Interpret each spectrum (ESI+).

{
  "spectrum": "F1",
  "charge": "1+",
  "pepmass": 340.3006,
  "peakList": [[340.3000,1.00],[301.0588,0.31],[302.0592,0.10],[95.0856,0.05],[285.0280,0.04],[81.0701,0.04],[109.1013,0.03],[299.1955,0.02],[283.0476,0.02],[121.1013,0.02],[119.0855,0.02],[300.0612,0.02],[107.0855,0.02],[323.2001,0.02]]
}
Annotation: Small ions: 121.1013 C9H13+, 119.0855 C9H11+, 109.1013 C8H13+, 107.0855 C8H11+, 95.0856 C7H11+, 81.0701 C6H9+. RT 629 s.

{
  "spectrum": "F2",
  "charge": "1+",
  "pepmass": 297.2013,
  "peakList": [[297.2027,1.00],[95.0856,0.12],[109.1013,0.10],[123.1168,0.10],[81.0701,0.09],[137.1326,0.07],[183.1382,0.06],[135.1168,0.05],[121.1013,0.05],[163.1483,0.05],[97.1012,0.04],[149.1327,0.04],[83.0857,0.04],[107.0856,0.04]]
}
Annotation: Small ions: 163.1483 C12H19+, 149.1327 C11H17+, 137.1326 C10H17+, 135.1168 C10H15+, 123.1168 C9H15+, 121.1013 C9H13+, 109.1013 C8H13+, 107.0856 C8H11+, 97.1012 C7H13+, 95.0856 C7H11+, 83.0857 C6H11+, 81.0701 C6H9+. RT 637 s.

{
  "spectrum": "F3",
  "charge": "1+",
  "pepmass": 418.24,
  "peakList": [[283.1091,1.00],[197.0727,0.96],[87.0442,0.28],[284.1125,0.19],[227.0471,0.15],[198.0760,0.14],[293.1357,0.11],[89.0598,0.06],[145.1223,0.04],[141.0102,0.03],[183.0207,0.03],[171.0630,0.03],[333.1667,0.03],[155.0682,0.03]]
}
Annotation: Small ions: 89.0598 C4H9O2+, 87.0442 C4H7O2+. RT 642 s.

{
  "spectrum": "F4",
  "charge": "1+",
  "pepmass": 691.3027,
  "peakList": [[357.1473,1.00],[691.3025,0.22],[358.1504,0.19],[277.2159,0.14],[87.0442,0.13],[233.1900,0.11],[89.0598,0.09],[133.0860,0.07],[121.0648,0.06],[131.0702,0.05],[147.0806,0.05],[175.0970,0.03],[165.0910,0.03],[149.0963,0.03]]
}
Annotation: Small ions: 89.0598 C4H9O2+, 87.0442 C4H7O2+. RT 636 s.

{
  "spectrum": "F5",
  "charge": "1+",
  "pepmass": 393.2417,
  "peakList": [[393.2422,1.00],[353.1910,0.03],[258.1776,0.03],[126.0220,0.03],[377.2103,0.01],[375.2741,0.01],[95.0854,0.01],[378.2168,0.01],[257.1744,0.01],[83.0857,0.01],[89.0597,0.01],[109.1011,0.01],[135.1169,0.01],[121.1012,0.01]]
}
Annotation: Small ions: 135.1169 C10H15+, 121.1012 C9H13+, 109.1011 C8H13+, 95.0854 C7H11+, 89.0597 C4H9O2+, 83.0857 C6H11+. RT 641 s.

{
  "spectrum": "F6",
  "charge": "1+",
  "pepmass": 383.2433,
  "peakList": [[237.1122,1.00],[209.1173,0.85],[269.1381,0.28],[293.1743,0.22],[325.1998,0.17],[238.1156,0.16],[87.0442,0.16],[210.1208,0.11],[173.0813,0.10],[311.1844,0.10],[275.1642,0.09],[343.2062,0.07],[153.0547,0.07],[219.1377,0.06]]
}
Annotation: Small ions: 87.0442 C4H7O2+. RT 639 s.

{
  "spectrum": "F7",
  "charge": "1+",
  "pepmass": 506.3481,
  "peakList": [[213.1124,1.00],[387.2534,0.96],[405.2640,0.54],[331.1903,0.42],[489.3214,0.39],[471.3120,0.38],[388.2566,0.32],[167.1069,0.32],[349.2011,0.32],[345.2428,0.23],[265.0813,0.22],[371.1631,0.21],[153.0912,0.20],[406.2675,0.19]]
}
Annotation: No annotation. RT 650 s.

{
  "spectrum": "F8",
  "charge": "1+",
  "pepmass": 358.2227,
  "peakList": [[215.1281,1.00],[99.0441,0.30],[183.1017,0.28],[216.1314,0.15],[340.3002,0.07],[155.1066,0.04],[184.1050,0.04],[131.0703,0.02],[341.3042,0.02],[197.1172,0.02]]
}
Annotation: Unknown. RT 607 s.

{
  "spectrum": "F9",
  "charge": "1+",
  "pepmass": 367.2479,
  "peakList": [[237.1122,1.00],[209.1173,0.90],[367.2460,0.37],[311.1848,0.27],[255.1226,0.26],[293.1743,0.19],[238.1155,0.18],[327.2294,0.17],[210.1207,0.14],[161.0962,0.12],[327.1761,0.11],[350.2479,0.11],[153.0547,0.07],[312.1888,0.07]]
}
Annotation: Unassigned. RT 643 s.

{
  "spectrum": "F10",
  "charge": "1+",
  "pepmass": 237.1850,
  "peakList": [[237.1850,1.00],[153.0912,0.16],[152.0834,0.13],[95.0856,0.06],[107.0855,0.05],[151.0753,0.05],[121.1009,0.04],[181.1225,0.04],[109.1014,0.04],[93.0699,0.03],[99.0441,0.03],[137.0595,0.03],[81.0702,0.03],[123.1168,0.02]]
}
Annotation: Small ions: 123.1168 C9H15+, 109.1014 C8H13+, 107.0855 C8H11+, 95.0856 C7H11+, 93.0699 C7H9+, 81.0702 C6H9+. RT 628 s.

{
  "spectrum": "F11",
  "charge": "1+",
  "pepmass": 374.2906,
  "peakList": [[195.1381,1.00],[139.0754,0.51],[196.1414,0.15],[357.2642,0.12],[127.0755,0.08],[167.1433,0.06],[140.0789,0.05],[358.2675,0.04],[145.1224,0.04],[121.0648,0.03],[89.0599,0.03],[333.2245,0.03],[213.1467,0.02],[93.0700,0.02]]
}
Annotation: No confident match or formula. RT 658 s.

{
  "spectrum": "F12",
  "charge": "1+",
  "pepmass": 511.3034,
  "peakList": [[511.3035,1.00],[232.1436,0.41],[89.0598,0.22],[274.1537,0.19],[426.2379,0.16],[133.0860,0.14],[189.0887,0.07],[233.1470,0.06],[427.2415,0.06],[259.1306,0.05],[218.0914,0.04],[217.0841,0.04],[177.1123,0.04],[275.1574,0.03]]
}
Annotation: Small ions: 89.0598 C4H9O2+. RT 650 s.

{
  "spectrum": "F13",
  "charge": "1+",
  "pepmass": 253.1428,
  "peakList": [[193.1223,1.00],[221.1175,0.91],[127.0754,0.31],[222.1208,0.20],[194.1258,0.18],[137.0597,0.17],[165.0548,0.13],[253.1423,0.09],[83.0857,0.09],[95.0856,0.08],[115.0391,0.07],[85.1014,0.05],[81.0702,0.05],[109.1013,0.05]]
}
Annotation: Small ions: 115.0391 C5H7O3+, 109.1013 C8H13+, 95.0856 C7H11+, 85.1014 C6H13+, 83.0857 C6H11+, 81.0702 C6H9+. RT 634 s.

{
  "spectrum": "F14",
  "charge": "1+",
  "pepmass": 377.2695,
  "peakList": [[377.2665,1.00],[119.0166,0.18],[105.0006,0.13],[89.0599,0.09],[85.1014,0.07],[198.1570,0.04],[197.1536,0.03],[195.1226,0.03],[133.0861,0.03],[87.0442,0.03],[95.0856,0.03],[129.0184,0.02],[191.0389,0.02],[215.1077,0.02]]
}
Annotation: Small ions: 95.0856 C7H11+, 89.0599 C4H9O2+, 87.0442 C4H7O2+, 85.1014 C6H13+. RT 648 s.

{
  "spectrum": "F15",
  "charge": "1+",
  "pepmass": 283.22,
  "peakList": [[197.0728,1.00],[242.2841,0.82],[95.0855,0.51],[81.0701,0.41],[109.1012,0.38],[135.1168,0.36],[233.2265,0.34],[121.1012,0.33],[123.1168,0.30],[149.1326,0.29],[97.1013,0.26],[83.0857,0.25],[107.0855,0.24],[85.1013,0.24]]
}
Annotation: Small ions: 149.1326 C11H17+, 135.1168 C10H15+, 123.1168 C9H15+, 121.1012 C9H13+, 109.1012 C8H13+, 107.0855 C8H11+, 97.1013 C7H13+, 95.0855 C7H11+, 85.1013 C6H13+, 83.0857 C6H11+, 81.0701 C6H9+. RT 641 s.

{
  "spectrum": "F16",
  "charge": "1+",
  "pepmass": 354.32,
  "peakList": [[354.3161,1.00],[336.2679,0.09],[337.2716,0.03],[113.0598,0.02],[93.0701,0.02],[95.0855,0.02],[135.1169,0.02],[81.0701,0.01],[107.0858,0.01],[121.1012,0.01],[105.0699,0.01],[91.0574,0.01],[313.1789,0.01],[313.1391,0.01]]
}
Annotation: Small ions: 135.1169 C10H15+, 121.1012 C9H13+, 107.0858 C8H11+, 105.0699 C8H9+, 95.0855 C7H11+, 93.0701 C7H9+, 81.0701 C6H9+. RT 582 s.

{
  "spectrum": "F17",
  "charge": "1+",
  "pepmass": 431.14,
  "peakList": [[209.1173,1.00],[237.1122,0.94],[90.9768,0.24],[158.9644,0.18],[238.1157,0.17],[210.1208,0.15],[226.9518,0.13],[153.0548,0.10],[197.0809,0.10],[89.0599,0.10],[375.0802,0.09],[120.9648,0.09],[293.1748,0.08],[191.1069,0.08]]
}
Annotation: Small ions: 89.0599 C4H9O2+. RT 637 s.

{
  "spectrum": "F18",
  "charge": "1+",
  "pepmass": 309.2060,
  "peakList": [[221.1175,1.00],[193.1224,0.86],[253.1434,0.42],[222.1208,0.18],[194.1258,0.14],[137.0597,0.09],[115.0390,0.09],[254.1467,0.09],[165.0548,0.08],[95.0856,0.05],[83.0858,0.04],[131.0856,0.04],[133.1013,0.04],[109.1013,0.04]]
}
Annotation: Small ions: 115.0390 C5H7O3+. RT 633 s.

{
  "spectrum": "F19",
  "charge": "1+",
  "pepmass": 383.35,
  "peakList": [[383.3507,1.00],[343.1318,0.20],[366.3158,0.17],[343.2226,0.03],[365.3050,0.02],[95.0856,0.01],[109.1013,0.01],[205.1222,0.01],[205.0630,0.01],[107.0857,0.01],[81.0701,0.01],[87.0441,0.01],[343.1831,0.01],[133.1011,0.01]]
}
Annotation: Small ions: 109.1013 C8H13+, 95.0856 C7H11+. RT 612 s.

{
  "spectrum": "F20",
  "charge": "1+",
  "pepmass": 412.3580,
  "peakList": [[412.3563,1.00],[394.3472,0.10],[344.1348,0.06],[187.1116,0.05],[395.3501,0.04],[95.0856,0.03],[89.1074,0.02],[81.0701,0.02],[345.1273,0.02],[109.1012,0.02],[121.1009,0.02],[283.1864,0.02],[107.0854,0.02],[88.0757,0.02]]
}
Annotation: Small ions: 109.1012 C8H13+, 95.0856 C7H11+, 89.1074 C4H13N2+, 88.0757 C4H10NO+, 81.0701 C6H9+. RT 604 s.

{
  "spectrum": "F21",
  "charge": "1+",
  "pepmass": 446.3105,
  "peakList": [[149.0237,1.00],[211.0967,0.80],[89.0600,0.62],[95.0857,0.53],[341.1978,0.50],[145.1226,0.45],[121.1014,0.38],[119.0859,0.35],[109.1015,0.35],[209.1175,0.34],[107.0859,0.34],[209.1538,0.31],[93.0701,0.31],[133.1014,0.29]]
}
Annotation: Small ions: 133.1014 C10H13+, 121.1014 C9H13+, 119.0859 C9H11+, 109.1015 C8H13+, 107.0859 C8H11+, 95.0857 C7H11+, 93.0701 C7H9+, 89.0600 C4H9O2+. RT 656 s.

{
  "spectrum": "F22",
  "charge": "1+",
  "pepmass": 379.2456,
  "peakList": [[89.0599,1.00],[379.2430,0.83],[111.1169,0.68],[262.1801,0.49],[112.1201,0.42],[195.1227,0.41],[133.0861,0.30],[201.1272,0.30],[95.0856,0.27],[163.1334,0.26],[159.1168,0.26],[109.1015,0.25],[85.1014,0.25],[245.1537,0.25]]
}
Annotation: Small ions: 163.1334 C8H19O3+, 159.1168 C12H15+, 111.1169 C8H15+, 109.1015 C8H13+, 95.0856 C7H11+, 89.0599 C4H9O2+, 85.1014 C6H13+. RT 658 s.

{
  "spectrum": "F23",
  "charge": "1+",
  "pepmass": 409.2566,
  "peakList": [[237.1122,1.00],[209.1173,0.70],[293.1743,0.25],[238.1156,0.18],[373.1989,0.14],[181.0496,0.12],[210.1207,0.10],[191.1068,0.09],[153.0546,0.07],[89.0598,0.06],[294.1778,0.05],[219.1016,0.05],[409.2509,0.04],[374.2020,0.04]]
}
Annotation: Small ions: 89.0598 C4H9O2+. RT 632 s.

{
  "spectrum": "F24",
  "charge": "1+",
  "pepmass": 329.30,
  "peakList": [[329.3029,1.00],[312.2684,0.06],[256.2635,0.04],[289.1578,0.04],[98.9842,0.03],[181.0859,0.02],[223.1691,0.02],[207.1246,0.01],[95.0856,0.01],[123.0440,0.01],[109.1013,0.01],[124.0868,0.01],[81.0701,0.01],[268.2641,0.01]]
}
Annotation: Small ions: 109.1013 C8H13+, 95.0856 C7H11+, 81.0701 C6H9+. RT 586 s.

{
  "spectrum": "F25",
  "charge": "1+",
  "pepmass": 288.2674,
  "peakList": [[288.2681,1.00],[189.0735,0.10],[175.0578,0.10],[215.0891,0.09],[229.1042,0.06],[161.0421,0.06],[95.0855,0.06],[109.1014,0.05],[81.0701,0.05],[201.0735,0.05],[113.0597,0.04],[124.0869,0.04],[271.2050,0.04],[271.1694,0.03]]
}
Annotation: Small ions: 109.1014 C8H13+, 95.0855 C7H11+, 81.0701 C6H9+. RT 607 s.

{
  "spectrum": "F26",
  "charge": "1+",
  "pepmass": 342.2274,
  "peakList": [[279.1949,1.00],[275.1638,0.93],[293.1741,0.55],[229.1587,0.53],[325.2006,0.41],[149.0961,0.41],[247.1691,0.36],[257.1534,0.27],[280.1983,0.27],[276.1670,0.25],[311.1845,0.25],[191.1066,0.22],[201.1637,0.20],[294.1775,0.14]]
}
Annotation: Unassigned. RT 600 s.

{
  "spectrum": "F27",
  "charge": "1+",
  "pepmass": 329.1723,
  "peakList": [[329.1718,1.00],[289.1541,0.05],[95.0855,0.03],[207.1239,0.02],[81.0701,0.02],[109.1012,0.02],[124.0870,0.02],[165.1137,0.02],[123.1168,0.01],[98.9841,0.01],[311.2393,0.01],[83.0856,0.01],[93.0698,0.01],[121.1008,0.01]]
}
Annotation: Small ions: 123.1168 C9H15+, 109.1012 C8H13+, 95.0855 C7H11+, 93.0698 C7H9+, 83.0856 C6H11+, 81.0701 C6H9+. RT 609 s.

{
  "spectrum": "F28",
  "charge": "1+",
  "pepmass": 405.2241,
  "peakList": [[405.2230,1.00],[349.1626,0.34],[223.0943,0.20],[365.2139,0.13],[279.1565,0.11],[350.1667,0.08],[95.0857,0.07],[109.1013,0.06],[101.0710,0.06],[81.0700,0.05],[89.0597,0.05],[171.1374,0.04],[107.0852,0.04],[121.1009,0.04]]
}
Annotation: Small ions: 109.1013 C8H13+, 101.0710 C4H9N2O+, 95.0857 C7H11+, 89.0597 C4H9O2+, 81.0700 C6H9+. RT 639 s.

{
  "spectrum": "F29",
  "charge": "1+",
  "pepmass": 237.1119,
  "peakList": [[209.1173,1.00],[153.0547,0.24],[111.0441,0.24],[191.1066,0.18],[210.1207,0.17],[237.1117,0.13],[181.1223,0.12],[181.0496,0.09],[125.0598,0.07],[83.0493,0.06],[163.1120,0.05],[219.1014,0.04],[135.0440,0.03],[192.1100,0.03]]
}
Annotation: No confident match or formula. RT 605 s.

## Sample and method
Source given for the study: environmental samples
MS platform: Q Exactive
Preparation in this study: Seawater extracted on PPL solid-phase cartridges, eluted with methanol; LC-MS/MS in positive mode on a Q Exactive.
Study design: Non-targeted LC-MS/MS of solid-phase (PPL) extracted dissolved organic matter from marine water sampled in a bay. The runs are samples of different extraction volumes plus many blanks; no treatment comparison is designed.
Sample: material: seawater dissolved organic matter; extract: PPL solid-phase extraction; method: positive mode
Title: Marine DOM Hawaii K-Bay Survey
Keywords: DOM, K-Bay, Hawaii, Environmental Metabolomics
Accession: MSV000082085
